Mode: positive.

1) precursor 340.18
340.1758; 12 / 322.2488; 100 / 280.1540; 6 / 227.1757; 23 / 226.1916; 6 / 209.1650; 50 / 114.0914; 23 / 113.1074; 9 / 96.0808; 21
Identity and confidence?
Small ions: 114.0914 C6H12NO+, 113.1074 C6H13N2+, 96.0808 C6H10N+. It comes off at 218 s.

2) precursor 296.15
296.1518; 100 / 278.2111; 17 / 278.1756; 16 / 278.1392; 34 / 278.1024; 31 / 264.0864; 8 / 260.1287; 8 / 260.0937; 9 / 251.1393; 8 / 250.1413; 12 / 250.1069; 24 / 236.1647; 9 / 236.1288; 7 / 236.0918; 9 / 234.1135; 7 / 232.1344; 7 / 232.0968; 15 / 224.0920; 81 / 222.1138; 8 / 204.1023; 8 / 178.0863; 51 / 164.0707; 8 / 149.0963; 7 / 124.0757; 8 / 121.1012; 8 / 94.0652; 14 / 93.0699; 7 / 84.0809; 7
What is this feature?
Small ions: 149.0963 C10H13O+, 124.0757 C7H10NO+, 121.1012 C9H13+, 94.0652 C6H8N+, 93.0699 C7H9+, 84.0809 C5H10N+. It comes off at 219 s.

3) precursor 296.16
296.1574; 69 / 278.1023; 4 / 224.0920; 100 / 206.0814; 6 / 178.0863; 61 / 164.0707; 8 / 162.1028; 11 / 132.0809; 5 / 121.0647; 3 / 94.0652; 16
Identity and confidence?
Likely metal adduct ion. Estimated probability 0.56. It comes off at 213 s.

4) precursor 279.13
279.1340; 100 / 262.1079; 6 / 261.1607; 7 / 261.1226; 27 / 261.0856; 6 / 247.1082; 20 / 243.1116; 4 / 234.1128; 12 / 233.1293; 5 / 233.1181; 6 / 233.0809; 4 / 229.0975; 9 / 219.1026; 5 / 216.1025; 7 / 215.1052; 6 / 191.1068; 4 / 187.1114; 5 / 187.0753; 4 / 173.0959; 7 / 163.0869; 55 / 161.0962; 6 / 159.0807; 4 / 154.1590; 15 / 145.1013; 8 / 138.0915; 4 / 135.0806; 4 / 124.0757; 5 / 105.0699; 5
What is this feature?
Small ions: 154.1590 C10H20N+, 138.0915 C8H12NO+, 135.0806 C9H11O+, 124.0757 C7H10NO+, 105.0699 C8H9+. It comes off at 208 s.

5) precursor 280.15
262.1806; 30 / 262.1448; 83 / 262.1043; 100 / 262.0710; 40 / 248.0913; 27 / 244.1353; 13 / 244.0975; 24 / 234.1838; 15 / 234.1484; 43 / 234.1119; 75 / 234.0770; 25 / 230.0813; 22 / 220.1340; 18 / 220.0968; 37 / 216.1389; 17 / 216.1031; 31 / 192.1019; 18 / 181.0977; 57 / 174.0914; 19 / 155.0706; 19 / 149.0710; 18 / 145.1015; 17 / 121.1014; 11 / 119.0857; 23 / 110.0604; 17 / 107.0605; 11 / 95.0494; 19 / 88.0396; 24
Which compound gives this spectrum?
Small ions: 121.1014 C9H13+, 119.0857 C9H11+, 110.0604 C6H8NO+, 95.0494 C6H7O+, 88.0396 C3H6NO2+. It comes off at 209 s.

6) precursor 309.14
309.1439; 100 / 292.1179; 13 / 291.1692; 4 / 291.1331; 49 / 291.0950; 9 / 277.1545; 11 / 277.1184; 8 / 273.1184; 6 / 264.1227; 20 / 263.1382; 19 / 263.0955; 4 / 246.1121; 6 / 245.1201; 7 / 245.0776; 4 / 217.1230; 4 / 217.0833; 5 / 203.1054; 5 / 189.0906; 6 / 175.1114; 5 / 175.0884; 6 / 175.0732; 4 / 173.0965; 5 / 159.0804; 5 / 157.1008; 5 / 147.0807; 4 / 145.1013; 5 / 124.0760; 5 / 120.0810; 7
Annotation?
Reads as calcium adduct ion (CaC10H27N3O3S+). Estimated probability 0.53. It comes off at 207 s.

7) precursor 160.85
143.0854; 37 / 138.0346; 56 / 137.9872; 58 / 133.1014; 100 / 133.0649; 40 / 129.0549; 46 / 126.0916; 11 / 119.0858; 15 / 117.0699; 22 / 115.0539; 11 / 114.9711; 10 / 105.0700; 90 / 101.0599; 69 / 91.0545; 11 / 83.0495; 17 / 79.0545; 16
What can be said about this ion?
No confident match or formula. It comes off at 206 s.

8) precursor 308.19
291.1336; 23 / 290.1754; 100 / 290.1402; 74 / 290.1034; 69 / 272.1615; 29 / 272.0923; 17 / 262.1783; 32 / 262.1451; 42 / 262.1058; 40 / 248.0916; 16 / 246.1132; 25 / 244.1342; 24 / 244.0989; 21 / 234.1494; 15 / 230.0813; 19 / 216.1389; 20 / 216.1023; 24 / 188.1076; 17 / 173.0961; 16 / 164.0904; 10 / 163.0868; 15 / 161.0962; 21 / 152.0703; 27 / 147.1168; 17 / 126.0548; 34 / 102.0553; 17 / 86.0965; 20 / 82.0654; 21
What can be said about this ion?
Small ions: 147.1168 C11H15+, 102.0553 C4H8NO2+, 86.0965 C5H12N+, 82.0654 C5H8N+. It comes off at 205 s.

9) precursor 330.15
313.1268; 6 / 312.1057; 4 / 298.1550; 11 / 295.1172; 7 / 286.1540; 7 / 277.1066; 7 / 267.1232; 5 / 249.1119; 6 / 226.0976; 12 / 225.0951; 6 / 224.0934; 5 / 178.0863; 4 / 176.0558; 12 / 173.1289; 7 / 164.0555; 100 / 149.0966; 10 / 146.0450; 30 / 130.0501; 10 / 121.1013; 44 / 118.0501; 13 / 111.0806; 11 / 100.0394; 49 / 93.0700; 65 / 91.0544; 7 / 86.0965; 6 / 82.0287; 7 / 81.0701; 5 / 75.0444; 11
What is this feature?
Small ions: 173.1289 C8H17N2O2+, 149.0966 C10H13O+, 146.0450 C5H8NO4+, 130.0501 C5H8NO3+, 121.1013 C9H13+, 118.0501 C4H8NO3+, 111.0806 C7H11O+, 100.0394 C4H6NO2+, 93.0700 C7H9+, 91.0544 C7H7+, 86.0965 C5H12N+, 82.0287 C4H4NO+, 81.0701 C6H9+, 75.0444 C3H7O2+. It comes off at 212 s.

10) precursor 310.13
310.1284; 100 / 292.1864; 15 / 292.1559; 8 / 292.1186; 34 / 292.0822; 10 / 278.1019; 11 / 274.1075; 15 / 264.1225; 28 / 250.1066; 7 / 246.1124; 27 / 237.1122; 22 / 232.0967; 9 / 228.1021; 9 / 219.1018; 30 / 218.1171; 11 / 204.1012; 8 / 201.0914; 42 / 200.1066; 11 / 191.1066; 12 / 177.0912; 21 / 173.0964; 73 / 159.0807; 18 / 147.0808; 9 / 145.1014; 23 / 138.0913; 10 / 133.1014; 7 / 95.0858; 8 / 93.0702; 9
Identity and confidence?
Small ions: 138.0913 C8H12NO+, 95.0858 C7H11+, 93.0702 C7H9+. It comes off at 204 s.

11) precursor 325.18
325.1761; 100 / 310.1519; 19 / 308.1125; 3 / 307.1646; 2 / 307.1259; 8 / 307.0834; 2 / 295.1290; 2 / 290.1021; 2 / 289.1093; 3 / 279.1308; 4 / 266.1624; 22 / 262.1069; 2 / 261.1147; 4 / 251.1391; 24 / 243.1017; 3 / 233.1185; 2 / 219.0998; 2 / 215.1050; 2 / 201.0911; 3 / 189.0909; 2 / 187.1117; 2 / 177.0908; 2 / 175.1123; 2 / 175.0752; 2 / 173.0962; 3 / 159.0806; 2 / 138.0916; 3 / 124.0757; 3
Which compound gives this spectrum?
Small ions: 138.0916 C8H12NO+, 124.0757 C7H10NO+. It comes off at 211 s.

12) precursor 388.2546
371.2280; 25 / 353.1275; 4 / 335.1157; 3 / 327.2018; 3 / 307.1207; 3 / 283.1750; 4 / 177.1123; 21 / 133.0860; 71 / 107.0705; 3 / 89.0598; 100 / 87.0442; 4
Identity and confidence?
Small ions: 89.0598 C4H9O2+. It comes off at 211 s.

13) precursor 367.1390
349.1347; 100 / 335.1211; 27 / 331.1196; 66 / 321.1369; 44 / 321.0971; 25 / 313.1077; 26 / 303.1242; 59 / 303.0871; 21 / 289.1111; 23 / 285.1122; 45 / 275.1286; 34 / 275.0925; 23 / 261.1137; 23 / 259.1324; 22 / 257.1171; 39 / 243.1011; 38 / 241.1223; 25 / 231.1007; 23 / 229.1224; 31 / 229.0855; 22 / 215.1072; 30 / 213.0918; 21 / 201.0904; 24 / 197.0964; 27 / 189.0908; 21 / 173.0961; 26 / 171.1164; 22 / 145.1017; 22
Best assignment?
Small ions: 171.1164 C13H15+. It comes off at 216 s.

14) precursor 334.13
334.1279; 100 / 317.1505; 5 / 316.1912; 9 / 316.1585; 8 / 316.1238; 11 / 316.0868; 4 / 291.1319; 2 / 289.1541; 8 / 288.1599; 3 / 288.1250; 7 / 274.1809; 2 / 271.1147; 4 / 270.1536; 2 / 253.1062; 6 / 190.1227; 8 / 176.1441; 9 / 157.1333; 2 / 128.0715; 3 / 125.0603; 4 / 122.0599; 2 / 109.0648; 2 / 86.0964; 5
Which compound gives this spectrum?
Small ions: 125.0603 C7H9O2+, 122.0599 C7H8NO+, 109.0648 C7H9O+, 86.0964 C5H12N+. It comes off at 208 s.

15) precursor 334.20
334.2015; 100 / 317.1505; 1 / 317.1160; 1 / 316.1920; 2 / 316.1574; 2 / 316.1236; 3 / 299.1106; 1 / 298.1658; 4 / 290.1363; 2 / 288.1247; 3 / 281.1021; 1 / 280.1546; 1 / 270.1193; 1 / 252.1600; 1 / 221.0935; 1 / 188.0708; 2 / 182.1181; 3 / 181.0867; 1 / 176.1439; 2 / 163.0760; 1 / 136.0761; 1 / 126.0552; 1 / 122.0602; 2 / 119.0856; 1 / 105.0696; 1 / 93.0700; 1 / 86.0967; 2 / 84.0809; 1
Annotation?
Small ions: 136.0761 C8H10NO+, 126.0552 C6H8NO2+, 122.0602 C7H8NO+, 119.0856 C9H11+, 105.0696 C8H9+, 93.0700 C7H9+, 86.0967 C5H12N+, 84.0809 C5H10N+. It comes off at 204 s.

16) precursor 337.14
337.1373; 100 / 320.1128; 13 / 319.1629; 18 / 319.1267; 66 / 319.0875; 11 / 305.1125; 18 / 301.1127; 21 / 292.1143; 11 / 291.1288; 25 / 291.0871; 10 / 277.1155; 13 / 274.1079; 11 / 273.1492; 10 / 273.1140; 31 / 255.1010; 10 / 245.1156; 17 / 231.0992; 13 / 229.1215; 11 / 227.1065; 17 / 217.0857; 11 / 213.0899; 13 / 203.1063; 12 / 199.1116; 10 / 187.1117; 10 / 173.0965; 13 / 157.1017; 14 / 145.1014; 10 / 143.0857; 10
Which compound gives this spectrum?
Small ions: 157.1017 C12H13+, 143.0857 C11H11+. It comes off at 209 s.

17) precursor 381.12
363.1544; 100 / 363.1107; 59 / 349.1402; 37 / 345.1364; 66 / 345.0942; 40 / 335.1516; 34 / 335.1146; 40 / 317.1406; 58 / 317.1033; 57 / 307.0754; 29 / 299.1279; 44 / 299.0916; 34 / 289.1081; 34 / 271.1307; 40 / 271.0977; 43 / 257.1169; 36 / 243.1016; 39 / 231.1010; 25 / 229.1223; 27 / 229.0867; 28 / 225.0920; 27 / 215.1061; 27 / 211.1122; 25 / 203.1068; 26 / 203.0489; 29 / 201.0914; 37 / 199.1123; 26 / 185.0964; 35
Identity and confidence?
Unassigned. It comes off at 214 s.

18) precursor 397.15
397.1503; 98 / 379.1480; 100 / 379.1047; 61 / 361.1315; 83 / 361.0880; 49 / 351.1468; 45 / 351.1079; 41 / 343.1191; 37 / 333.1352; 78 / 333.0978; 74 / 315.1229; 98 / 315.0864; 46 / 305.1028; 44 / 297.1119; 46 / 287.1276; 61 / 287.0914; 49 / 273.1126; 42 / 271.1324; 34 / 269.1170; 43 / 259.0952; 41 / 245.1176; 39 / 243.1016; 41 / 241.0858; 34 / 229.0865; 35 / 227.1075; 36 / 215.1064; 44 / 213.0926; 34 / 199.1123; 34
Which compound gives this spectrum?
Not annotated. It comes off at 209 s.

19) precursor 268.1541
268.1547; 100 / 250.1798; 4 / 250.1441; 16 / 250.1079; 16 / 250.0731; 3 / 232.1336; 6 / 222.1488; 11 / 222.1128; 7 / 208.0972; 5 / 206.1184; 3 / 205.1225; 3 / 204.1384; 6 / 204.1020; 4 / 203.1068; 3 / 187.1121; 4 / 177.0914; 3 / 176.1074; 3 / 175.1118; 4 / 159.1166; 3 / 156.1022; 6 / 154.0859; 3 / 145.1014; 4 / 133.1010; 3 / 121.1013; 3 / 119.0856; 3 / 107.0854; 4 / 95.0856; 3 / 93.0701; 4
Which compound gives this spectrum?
Small ions: 159.1166 C12H15+, 156.1022 C8H14NO2+, 121.1013 C9H13+, 119.0856 C9H11+, 107.0854 C8H11+, 95.0856 C7H11+, 93.0701 C7H9+. It comes off at 210 s.

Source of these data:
Source given for the study: environmental samples
MS platform: Q Exactive
Study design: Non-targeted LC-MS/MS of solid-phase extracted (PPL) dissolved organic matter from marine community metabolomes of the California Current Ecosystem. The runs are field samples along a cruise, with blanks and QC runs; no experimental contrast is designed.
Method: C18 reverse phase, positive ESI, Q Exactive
Material: seawater dissolved organic matter
Extract: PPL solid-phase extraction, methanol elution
Latitude and longitude as deposited: 34.85 N, 121.44 W
Study: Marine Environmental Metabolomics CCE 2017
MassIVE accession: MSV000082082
